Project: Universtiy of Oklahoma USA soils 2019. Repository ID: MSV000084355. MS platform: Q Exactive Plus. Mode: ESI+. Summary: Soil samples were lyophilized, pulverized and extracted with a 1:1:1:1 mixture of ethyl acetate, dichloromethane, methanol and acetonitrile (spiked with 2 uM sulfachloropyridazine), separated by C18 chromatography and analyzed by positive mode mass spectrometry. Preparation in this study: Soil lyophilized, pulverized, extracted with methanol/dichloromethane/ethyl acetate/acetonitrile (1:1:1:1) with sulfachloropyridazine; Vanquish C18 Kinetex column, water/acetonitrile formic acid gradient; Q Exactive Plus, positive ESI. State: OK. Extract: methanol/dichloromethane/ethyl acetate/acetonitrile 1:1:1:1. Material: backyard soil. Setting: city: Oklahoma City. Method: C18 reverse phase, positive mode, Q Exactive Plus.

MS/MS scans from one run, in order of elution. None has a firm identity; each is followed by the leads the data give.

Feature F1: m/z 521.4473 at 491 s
strong (above 50% of base peak): m/z 156.0807 [C11H10N+], 521.4477 [C35H57N2O+ precursor]
medium (10-50%): m/z 100.1124 [C6H14N+]
weak (below 10%): m/z 55.0549 [C4H7+], 57.0706 [C4H9+], 62.9369, 67.0552, 69.0705, 71.0862 [C5H11+], 73.0501, 80.1138, 81.0705, 83.0861 [C6H11+], 85.1015 [C6H13+], 96.0446, 97.1017, 109.1018, 128.9370, 195.0948, 234.8818, 273.9253, 284.2946 [C18H38NO+], 366.3751, 484.0991
Interpretation: Best ion formula, uncertain: C35H57N2O+.

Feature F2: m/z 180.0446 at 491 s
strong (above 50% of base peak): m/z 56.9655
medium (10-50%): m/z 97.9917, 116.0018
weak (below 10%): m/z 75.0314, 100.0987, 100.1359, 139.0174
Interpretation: Probably not a sample metabolite as such: calcium adduct ion, CaC6H10N3O+.

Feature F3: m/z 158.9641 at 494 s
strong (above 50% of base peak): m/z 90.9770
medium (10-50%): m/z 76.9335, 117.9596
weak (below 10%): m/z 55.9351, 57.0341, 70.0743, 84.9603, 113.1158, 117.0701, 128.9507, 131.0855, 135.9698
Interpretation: Likely inorganic or metal-containing ion.

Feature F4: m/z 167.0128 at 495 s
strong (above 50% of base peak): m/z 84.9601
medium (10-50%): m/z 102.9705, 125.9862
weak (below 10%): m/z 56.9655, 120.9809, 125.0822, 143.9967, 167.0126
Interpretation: Likely inorganic or metal-containing ion.

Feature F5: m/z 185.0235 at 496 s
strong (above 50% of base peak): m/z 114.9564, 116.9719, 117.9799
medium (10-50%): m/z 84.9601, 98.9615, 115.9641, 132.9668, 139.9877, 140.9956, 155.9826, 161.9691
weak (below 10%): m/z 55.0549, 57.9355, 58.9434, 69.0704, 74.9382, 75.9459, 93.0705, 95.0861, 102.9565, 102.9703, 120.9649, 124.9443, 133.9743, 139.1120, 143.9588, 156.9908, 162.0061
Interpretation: Likely inorganic or metal-containing ion.

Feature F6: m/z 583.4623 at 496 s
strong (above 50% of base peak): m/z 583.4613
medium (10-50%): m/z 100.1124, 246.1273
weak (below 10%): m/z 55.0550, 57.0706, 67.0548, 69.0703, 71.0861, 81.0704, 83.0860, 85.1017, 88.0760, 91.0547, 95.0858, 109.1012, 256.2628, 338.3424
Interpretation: Ranked ion formulas (unconfirmed): C40H59N2O+ (100% of fragment height). Low-mass fragments fit 100.1124 C6H14N+, 91.0547 C7H7+, 83.0860 C6H11+, 71.0861 C5H11+, 57.0706 C4H9+, 55.0550 C4H7+.

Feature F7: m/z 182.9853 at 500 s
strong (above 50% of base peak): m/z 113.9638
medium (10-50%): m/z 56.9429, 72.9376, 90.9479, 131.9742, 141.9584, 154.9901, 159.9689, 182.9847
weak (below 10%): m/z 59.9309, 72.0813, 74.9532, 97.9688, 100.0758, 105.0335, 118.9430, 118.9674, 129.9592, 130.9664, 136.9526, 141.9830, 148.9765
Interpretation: Likely inorganic or metal-containing ion.

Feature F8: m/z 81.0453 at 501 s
strong (above 50% of base peak): m/z 54.0345 [C3H4N+ loss of HCN], 81.0452 [C4H5N2+ precursor]
medium (10-50%): m/z 79.0546
Interpretation: C4H5N2+; most likely C4H4N2 as [M+H]+. No structure assigned.
Ranked candidates for C4H4N2 [M+H]+: Pyrazine, c1cnccn1 (0.22); Pyrimidine, c1cncnc1 (0.16); Pyridazine, c1ccnnc1 (0.05); none of these (0.57)

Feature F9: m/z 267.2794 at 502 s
strong (above 50% of base peak): m/z 267.2788 [C17H35N2+ precursor]
medium (10-50%): m/z 57.0706 [C4H9+], 71.0861 [C5H11+]
weak (below 10%): m/z 71.0608 [C3H7N2+], 73.0452, 85.1015 [C6H13+], 95.0857 [C7H11+], 98.9846, 100.9082
Interpretation: Best ion formula, uncertain: C17H35N2+.

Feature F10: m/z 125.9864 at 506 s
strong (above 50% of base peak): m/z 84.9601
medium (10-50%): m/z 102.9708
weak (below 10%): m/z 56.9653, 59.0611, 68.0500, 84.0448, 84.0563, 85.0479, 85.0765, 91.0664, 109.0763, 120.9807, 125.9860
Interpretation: Not annotated.

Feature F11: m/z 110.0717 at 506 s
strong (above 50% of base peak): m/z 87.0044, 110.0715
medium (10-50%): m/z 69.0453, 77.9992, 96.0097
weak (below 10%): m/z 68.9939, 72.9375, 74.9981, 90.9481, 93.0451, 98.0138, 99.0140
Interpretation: C5H8N3+; most likely C5H7N3 as [M+H]+. No structure assigned.

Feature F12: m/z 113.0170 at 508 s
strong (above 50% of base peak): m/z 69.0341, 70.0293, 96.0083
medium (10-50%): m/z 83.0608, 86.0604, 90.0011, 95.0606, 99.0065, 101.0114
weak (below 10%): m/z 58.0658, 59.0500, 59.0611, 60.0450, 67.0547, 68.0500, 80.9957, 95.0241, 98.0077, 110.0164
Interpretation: Unassigned.

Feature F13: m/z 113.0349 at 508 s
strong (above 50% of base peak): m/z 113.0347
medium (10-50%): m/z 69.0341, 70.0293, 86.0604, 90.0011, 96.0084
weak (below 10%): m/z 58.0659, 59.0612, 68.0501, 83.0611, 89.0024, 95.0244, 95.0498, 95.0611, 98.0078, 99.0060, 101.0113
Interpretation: Tentatively Uracil, O=c1cc[nH]c(=O)[nH]1 (C4H4N2O2, [M+H]+).

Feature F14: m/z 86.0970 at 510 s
strong (above 50% of base peak): m/z 86.0969 [C5H12N+ precursor]
medium (10-50%): m/z 58.0659 [C3H8N+ loss of C2H4], 69.0704 [C5H9+ loss of NH3]
weak (below 10%): m/z 61.9197, 68.0500, 69.0341
Interpretation: C5H12N+; most likely C5H11N as [M+H]+. No structure assigned.
Ranked candidates for C5H11N [M+H]+: Piperidine, C1CCNCC1 (0.41); 3-methylbutan-1-imine, CC(C)CC=N (0.10); 2-methylbutan-1-imine, CCC(C)C=N (0.04); none of these (0.45)

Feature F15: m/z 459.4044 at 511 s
strong (above 50% of base peak): m/z 441.3927 [C27H53O4+ loss of H2O]
medium (10-50%): m/z 55.0550 [C4H7+], 57.0706 [C4H9+], 67.0551 [C5H7+], 69.0704 [C5H9+], 71.0861 [C5H11+], 81.0703 [C6H9+], 83.0861 [C6H11+], 85.1018 [C6H13+], 95.0859 [C7H11+], 97.1017 [C7H13+], 109.1013 [C8H13+], 349.3446
weak (below 10%): m/z 79.0548 [C6H7+], 93.0704 [C7H9+], 100.1128, 107.0858 [C8H11+], 121.1014 [C9H13+], 135.1175 [C10H15+], 145.9139, 149.1320 [C11H17+], 223.2051 [C15H27O+], 252.0184, 292.9813, 423.3827 [C27H51O3+ loss of 2 H2O]
Interpretation: A weak lead: MG 24:0;O, C27H54O5, [M+H]+.

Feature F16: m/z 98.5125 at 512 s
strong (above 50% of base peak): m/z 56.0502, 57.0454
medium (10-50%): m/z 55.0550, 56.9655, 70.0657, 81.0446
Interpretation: No annotation.

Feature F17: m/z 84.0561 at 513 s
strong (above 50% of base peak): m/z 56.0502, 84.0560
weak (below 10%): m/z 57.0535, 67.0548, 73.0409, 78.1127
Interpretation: C3H6N3+; most likely C3H5N3 as [M+H]+. No structure assigned.

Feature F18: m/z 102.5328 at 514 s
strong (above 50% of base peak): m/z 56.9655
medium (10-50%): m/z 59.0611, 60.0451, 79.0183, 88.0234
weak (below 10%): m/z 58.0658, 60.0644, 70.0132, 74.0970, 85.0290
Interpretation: No annotation.

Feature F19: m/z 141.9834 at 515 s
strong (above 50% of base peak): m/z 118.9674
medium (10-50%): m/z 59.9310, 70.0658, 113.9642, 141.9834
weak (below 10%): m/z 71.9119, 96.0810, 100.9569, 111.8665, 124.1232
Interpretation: Likely inorganic or metal-containing ion. This scan alone may not settle the call.
